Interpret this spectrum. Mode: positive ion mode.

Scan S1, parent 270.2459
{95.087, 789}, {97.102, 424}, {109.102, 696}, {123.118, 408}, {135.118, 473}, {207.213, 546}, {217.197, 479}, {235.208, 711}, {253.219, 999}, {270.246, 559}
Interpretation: Precursor loses NH3 to 253.219, H2O + NH3 to 235.208. Ion formula probably C16H32NO2+. A better scan would help confirm this. Retention time: 369 s.

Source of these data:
Source: Mus musculus
Instrument: LTQ Orbitrap Velos
Preparation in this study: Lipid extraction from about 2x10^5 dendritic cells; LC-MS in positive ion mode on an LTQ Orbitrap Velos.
Time: 0 h
Method: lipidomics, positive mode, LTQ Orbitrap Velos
Treatment: untreated
Material: dendritic cells
Dataset: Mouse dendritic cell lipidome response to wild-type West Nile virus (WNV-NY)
